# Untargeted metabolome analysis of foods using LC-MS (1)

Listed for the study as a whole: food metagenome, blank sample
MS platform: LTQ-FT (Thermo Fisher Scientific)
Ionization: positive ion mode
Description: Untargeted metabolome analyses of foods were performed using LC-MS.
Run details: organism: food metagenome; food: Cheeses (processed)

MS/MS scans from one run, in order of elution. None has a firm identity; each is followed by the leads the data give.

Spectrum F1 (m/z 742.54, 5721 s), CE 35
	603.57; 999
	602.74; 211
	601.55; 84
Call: The ion is C41H77NO8P+. This scan alone may not settle the call.

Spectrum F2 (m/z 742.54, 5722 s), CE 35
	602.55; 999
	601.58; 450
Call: The ion is C41H77NO8P+. This scan alone may not settle the call.

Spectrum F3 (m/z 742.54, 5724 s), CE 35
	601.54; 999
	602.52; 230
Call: The ion is C41H77NO8P+. This scan alone may not settle the call.

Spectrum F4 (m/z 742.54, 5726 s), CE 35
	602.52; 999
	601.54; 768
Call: The ion is C41H77NO8P+. Likely class: Glycerophospholipids. This scan alone may not settle the call.

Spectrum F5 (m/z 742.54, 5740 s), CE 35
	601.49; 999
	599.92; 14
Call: Ion formula probably C41H77NO8P+. This scan alone may not settle the call.

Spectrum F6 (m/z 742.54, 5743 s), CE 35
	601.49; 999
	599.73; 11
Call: Ion formula probably C41H77NO8P+. This scan alone may not settle the call.

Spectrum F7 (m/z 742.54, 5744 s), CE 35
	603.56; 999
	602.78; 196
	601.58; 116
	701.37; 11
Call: Ion formula probably C41H77NO8P+. This scan alone may not settle the call.

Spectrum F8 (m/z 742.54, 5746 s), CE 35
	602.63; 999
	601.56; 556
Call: Ion formula probably C41H77NO8P+. This scan alone may not settle the call.

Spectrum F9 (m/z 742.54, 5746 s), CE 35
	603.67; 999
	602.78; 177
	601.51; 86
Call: Ion formula probably C41H77NO8P+.

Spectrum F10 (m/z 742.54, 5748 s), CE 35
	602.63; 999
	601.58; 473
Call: Ion formula probably C41H77NO8P+. This scan alone may not settle the call.

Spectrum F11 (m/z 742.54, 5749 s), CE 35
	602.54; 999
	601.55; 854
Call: A weak lead: PE 36:3, C41H76NO8P, [M+H]+. This scan alone may not settle the call.

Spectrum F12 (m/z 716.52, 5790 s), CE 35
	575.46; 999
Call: The ion is C39H75NO8P+. Likely class: Glycerophospholipids. This scan alone may not settle the call.

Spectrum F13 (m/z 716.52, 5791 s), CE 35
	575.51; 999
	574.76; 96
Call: The ion is C39H75NO8P+. This scan alone may not settle the call.

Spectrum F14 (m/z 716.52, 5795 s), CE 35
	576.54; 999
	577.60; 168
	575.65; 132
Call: The ion is C39H75NO8P+. This scan alone may not settle the call.

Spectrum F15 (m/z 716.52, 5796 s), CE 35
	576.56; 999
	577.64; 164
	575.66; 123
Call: C39H75NO8P+; most likely C39H74NO8P as [M+H]+. No structure assigned. Likely class: Glycerophospholipids. This scan alone may not settle the call.

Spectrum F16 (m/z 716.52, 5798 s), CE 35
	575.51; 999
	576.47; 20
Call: The ion is C39H75NO8P+. Likely class: Glycerophospholipids. This scan alone may not settle the call.
